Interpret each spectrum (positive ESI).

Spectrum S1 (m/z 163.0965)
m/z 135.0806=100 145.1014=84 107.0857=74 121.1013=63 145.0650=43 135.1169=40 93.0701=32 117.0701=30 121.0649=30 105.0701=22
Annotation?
Formula: undetermined. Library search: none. Eluted at 14.5 min.

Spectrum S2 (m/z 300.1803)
m/z 179.1068=100[C11H15O2+ (loss of C4H11NO3)] 237.1487=21[C14H21O3+ (loss of CH5NO2)] 285.9583=15 282.1569=14 254.1621=13 283.1538=8[C15H23O5+ (loss of NH3)] 226.1318=7 265.1434=7[C15H21O4+ (loss of H2O + NH3)] 93.0700=7[C7H9+] 97.0649=6[C6H9O+]
Identity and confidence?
Tentative composition C15H26NO5+. (p = 0.87). Eluted at 14.6 min.

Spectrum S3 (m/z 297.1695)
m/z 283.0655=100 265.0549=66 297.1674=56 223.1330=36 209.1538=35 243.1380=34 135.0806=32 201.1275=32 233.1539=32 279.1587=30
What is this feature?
Mass differences fit H2O to 279.1587, 3 H2O to 243.1380, CH2O2 + H2O to 233.1539. Small ions: 135.0806 C9H11O+. Formula: undetermined. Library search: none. Eluted at 14.8 min.

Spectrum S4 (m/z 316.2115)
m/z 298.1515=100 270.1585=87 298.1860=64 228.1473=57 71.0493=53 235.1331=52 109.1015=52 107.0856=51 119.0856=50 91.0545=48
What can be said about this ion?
Tentative composition C16H30NO5+. Eluted at 15.0 min.

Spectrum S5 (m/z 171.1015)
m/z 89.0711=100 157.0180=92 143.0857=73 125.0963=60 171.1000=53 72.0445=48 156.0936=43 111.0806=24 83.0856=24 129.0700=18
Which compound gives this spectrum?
Ion formula C9H15O3+; adduct and structure open. Another ion of the same compound would help confirm this. Eluted at 15.0 min.

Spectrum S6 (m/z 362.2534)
m/z 76.0394=100[C2H6NO2+] 251.2007=67[C16H27O2+ (loss of C2H9NO4)] 344.1534=58 109.1015=58[C8H13+] 95.0858=57[C7H11+] 344.1868=57 233.1902=48[C16H25O+ (loss of C2H11NO5)] 81.0701=41[C6H9+] 67.0543=32[C5H7+] 316.1628=31
What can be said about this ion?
Ion C18H36NO6+, likely [M+H]+ of C18H35NO6; structure open. Likely class: Carboxylic acids and derivatives. This scan alone may not settle the call. (p = 0.92). Eluted at 15.1 min.
Possible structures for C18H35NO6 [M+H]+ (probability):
  0.15 O=C(O)CNC(=O)CCCCCCCC(O)C(O)CCCCCCO (in silico)
  0.85 none of these

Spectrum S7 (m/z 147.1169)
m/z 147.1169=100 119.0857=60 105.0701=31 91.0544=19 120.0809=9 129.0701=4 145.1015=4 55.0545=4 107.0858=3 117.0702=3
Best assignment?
Mass differences fit C2H4 to 119.0857, C3H6 to 105.0701, C4H8 to 91.0544. Ranked ion formulas (unconfirmed): C11H15+ (80% of fragment height). Assuming C11H15+: fragment formulas: 119.0857 C9H11+, 117.0702 C9H9+, 107.0858 C8H11+, 105.0701 C8H9+, 91.0544 C7H7+, 55.0545 C4H7+. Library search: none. Eluted at 15.5 min.

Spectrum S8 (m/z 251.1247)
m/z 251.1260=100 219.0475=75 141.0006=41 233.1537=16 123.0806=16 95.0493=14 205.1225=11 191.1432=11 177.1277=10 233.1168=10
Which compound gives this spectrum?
Small ions: 123.0806 C8H11O+, 95.0493 C6H7O+. Formula: undetermined. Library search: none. Eluted at 15.5 min.

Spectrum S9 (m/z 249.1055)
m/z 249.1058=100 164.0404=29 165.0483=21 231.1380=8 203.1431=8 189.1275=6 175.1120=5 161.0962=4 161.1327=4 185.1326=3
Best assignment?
Small ions: 161.1327 C12H17+. Ranked ion formulas (unconfirmed): C13H17N2OS+ (64% of fragment height). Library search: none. Eluted at 15.7 min.

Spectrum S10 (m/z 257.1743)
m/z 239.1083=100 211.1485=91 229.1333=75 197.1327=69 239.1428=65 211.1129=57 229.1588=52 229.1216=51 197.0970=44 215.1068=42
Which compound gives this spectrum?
Ion formula C14H25O4+; adduct and structure open. Another ion of the same compound would help confirm this. Eluted at 15.7 min.

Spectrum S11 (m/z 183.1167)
m/z 183.1170=100[C14H15+ precursor] 155.0856=23[C12H11+ (loss of C2H4)] 168.0935=13[C13H12+•] 141.0700=8[C11H9+ (loss of C3H6)] 123.0805=4 142.0779=3[C11H10+•] 91.0543=3[C7H7+ (loss of C7H8)] 137.0963=3 95.0856=3[C7H11+ (loss of C7H4)] 109.1013=3
Annotation?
Tentative composition C14H15+. (p = 0.81). Eluted at 15.9 min.

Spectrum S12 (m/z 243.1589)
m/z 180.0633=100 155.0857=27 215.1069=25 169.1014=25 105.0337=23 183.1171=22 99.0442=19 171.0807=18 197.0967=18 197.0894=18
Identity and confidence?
Ion formula C13H23O4+; adduct and structure open. Another ion of the same compound would help confirm this. Some main peaks are unassigned, so the spectrum may be mixed. Eluted at 15.9 min.

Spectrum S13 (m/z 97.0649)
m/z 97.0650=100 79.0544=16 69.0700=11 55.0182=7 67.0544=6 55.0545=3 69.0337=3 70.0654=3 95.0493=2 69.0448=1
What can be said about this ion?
Mass differences fit H2O to 79.0544, CO to 69.0700, CH2O to 67.0544, C3H6 to 55.0182. Small ions: 95.0493 C6H7O+, 79.0544 C6H7+, 69.0700 C5H9+, 69.0448 C3H5N2+, 69.0337 C4H5O+, 67.0544 C5H7+, 55.0545 C4H7+, 55.0182 C3H3O+. Formula: undetermined. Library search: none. Eluted at 15.9 min.

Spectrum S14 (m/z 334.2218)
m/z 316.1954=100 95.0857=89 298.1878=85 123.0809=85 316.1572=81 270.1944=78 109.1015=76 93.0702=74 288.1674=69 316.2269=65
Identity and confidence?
Tentative composition C16H32NO6+. This spectrum alone may not be enough to confirm it. Eluted at 16.7 min.

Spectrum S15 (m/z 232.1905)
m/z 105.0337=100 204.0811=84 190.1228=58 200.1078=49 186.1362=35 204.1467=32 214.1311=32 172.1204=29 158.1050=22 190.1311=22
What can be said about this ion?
Tentative composition C12H26NO3+. This spectrum alone may not be enough to confirm it. Eluted at 16.8 min.

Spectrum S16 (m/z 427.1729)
m/z 427.1732=100[C22H28NaO7+ precursor] 147.1173=27[C11H15+] 109.1016=26[C8H13+] 121.1017=26[C9H13+] 409.1986=22 409.2394=21 185.1330=19[C14H17+] 149.0959=18[C10H13O+] 95.0857=18[C7H11+] 161.0972=16[C11H13O+]
Identity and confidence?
Tentative composition C22H28NaO7+. (p = 0.87). Eluted at 17.5 min.

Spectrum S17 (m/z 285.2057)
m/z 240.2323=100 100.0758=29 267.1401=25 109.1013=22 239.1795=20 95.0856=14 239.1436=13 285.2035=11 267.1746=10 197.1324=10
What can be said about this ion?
Tentative composition C16H29O4+. Another ion of the same compound would help confirm this. Eluted at 17.6 min.

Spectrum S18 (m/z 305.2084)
m/z 305.2089=100[C17H30NaO3+ precursor] 122.0813=3 138.9948=2 245.1538=2 287.2008=2 109.1013=2[C8H13+ (loss of C9H17NaO3)] 217.1590=2[C15H21O+ (loss of C2H9NaO2)] 121.1015=2[C9H13+ (loss of C8H17NaO3)] 185.0963=2 233.0368=2
Best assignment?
Ion C17H30NaO3+, likely [M+Na]+ of C17H30O3; structure open. Another ion of the same compound would help confirm this. (p = 0.78). Eluted at 17.9 min.

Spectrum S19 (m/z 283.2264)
m/z 109.1014=100[C8H13+ (loss of C9H18O3)] 191.1434=70 135.1170=69[C10H15+ (loss of C7H16O3)] 95.0856=56[C7H11+ (loss of C10H20O3)] 123.1171=46[C9H15+ (loss of C8H16O3)] 163.1483=44[C12H19+ (loss of C5H12O3)] 265.2163=44[C17H29O2+ (loss of H2O)] 83.0858=43[C6H11+] 69.0700=39[C5H9+] 121.1014=36[C9H13+ (loss of C8H18O3)]
Identity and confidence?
Ion C17H31O3+, likely [M+H]+ of C17H30O3; structure open. (p = 0.84). Eluted at 17.9 min.

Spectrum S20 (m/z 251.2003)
m/z 195.0806=100 223.0755=98 167.0857=92 99.0806=65[C6H11O+ (loss of C10H16O)] 71.0856=49[C5H11+ (loss of C11H16O2)] 251.2005=48[C16H27O2+ precursor] 95.0857=39[C7H11+ (loss of C9H16O2)] 81.0700=30[C6H9+ (loss of C10H18O2)] 109.1013=25[C8H13+ (loss of C8H14O2)] 135.1169=23[C10H15+ (loss of C6H12O2)]
What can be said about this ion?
Ion formula C16H27O2+; adduct and structure open. (p = 0.99). Eluted at 18.3 min.

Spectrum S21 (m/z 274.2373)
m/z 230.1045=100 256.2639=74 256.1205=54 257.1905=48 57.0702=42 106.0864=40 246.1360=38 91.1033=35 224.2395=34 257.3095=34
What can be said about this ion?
Tentative composition C15H32NO3+. Another ion of the same compound would help confirm this. Eluted at 18.3 min.

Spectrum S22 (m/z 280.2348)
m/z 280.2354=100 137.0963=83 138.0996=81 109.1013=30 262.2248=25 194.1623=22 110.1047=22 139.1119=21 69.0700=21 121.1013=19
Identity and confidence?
Mass differences fit H2O to 262.2248. Small ions: 69.0700 C5H9+. Formula: undetermined. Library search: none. Eluted at 18.4 min.

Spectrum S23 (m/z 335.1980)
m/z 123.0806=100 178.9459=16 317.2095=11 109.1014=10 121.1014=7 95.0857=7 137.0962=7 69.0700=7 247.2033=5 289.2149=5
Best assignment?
Small ions: 137.0962 C9H13O+, 123.0806 C8H11O+, 121.1014 C9H13+, 109.1014 C8H13+, 95.0857 C7H11+, 69.0700 C5H9+. Ranked ion formulas (unconfirmed): C16H32O5P+ (71% of fragment height). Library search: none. Eluted at 18.4 min.

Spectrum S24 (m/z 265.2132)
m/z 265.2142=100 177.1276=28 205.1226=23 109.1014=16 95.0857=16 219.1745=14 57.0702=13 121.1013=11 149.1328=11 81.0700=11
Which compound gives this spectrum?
Small ions: 57.0702 C4H9+. Formula: undetermined. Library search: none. Eluted at 18.5 min.

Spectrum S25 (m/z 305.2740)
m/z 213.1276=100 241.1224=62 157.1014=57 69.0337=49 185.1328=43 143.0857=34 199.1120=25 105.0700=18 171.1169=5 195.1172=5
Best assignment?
Small ions: 105.0700 C8H9+, 69.0337 C4H5O+. Formula: undetermined. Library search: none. Eluted at 18.7 min.

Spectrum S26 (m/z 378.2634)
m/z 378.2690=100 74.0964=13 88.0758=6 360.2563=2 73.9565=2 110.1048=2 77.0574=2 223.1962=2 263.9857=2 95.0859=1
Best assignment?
Ranked ion formulas (unconfirmed): C22H36NO4+ (48% of fragment height). Assuming C22H36NO4+: fragment formulas: 95.0859 C7H11+, 88.0758 C4H10NO+, 74.0964 C4H12N+. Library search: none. Eluted at 18.8 min.

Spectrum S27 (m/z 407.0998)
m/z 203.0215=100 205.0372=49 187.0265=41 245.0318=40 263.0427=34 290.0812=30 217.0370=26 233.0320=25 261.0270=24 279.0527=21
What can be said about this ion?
Ranked ion formulas (unconfirmed): C19H20ClN2O6+ (100% of fragment height). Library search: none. Eluted at 18.8 min.

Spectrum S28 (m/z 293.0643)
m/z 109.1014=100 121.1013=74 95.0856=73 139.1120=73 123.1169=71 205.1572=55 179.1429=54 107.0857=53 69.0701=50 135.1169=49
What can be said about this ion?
Tentative composition C14H13O7+. This spectrum alone may not be enough to confirm it. Eluted at 18.8 min.

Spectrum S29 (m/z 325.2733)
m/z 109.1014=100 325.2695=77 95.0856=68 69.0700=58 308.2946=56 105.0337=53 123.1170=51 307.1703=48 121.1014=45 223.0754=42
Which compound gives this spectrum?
Small ions: 123.1170 C9H15+, 121.1014 C9H13+, 109.1014 C8H13+, 95.0856 C7H11+, 69.0700 C5H9+. Formula: undetermined. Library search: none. Eluted at 18.9 min.

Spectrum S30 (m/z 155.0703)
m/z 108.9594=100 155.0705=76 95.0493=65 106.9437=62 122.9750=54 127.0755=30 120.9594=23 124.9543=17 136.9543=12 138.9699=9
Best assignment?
Ion formula C8H11O3+; adduct and structure open. Eluted at 19.3 min.

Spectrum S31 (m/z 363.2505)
m/z 363.2506=100[C20H36NaO4+ precursor] 90.9768=6 254.1315=3 165.0888=3[C8H14NaO2+ (loss of C12H22O2)] 303.2298=2[C18H32NaO2+ (loss of C2H4O2)] 158.9642=2 121.1013=2[C9H13+] 305.2097=2[C17H30NaO3+ (loss of C3H6O)] 123.0806=1[C8H11O+] 109.1015=1[C8H13+]
What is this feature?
Tentative composition C20H36NaO4+. (p = 0.81). Eluted at 19.3 min.

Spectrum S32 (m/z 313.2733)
m/z 178.9458=100 299.0618=44 95.0856=43[C7H11+] 81.0700=32[C6H9+] 109.1013=31[C8H13+] 69.0700=29[C5H9+] 295.2085=28 83.0856=28[C6H11+] 123.1169=27[C9H15+ (loss of C10H22O3)] 97.1014=24[C7H13+]
What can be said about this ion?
Ion formula C19H37O3+; adduct and structure open. (p = 1.00). Eluted at 19.5 min.

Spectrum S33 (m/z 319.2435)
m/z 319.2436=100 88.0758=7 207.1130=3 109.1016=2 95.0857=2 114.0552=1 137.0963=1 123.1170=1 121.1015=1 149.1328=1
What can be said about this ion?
Small ions: 149.1328 C11H17+, 123.1170 C9H15+, 121.1015 C9H13+, 114.0552 C5H8NO2+, 109.1016 C8H13+, 95.0857 C7H11+, 88.0758 C4H10NO+. Formula: undetermined. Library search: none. Eluted at 19.5 min.

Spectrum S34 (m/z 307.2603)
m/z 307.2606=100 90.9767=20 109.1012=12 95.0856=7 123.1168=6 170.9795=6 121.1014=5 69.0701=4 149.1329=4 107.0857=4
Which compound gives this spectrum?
Small ions: 107.0857 C8H11+, 95.0856 C7H11+, 69.0701 C5H9+. Formula: undetermined. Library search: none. Eluted at 19.6 min.

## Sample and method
Instrument: Q Exactive HF
Method: LC-HRMS Q Exactive HF, positive mode
Extract: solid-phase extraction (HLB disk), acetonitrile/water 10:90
Material: river surface water
Setting: river, Luxembourg monitoring
Dataset: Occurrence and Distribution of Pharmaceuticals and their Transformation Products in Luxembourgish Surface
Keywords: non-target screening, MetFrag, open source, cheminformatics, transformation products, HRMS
